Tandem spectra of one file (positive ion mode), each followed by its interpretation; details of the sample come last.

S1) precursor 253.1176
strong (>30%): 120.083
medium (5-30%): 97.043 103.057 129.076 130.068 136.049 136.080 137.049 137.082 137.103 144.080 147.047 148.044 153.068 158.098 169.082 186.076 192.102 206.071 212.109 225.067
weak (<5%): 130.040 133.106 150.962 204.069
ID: Composition C12H17N2O4+; not identified further. This scan alone may not settle the call. Much of the strong signal is not assigned to this ion. tR 106 s.

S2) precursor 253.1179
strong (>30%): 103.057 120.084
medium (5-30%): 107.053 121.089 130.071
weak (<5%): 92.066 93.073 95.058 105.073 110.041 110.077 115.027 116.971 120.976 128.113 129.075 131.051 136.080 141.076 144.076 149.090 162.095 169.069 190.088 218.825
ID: Composition C12H17N2O4+; not identified further. Much of the strong signal is not assigned to this ion. tR 109 s.

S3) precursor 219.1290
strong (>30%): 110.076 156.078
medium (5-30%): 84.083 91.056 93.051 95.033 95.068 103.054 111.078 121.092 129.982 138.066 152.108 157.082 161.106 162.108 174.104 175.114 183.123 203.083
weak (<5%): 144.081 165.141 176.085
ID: No annotation. tR 133 s.

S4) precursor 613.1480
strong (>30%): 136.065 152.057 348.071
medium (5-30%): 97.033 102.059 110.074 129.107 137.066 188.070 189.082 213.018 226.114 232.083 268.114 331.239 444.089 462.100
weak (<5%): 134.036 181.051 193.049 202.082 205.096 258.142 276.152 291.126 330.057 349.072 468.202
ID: [M+H]+ of C20H25N10O11P; a weak lead is Nc1nc2c(ncn2C2OC(CO)C(O)C2OP(=O)(O)OCC2OC(n3cnc4c(N)ncnc43)C(O)C2O)c(=O)[nH]1 or something close to it. Likely class: Purine nucleotides. Estimated probability 0.50. tR 135 s.
Assigned peaks: 134.036 C6H4N3O+ | 152.057 C5H6N5O+ | 193.049 C4H10N4O3P+ | 226.114 C5H16N5O5+
Chance of each structure for C20H25N10O11P [M+H]+: Nc1nc2c(ncn2C2OC(COP(=O)(O)OC3C(CO)OC(n4cnc5c(N)ncnc54)C3O)C(O)C2O)c(=O)[nH]1 (21%) | Nc1nc2c(ncn2C2OC(CO)C(OP(=O)(O)OCC3OC(n4cnc5c(N)ncnc54)C(O)C3O)C2O)c(=O)[nH]1 (18%) | Nc1nc2c(ncn2C2OC(CO)C(O)C2OP(=O)(O)OCC2OC(n3cnc4c(N)ncnc43)C(O)C2O)c(=O)[nH]1 (15%) | other (46%)

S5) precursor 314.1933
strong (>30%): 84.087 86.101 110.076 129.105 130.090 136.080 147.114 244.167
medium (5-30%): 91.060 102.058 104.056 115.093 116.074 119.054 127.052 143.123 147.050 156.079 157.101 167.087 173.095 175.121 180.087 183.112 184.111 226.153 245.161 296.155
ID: Small ions: 157.101 C12H13+. tR 147 s.

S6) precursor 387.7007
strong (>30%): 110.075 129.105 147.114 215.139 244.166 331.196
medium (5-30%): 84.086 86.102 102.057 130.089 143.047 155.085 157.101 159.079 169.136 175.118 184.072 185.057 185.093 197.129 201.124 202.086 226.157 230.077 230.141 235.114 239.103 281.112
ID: Small ions: 157.101 C12H13+, 155.085 C12H11+. tR 153 s.

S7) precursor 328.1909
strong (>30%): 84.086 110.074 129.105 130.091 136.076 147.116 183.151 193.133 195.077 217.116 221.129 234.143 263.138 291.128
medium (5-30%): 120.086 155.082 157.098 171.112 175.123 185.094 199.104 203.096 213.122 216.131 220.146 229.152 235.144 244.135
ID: Small ions: 136.076 C8H10NO+. tR 154 s.

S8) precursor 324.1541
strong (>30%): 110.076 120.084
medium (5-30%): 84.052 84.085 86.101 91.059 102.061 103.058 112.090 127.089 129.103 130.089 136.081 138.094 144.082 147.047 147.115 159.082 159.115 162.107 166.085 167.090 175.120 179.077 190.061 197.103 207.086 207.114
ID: Ion formula probably C15H22N3O5+. This scan alone may not settle the call. Much of the strong signal is not assigned to this ion. tR 161 s.

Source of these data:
Species: Mus musculus
Mass spectrometer: maXis 4G
Study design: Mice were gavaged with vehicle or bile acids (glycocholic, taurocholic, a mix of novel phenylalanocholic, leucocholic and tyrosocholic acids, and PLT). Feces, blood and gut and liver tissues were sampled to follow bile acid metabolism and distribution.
Extract: methanol-water (7:3)
Treatment: taurocholic acid gavage
Material: caecum
Study: Bile acids gavage experiment
Accession: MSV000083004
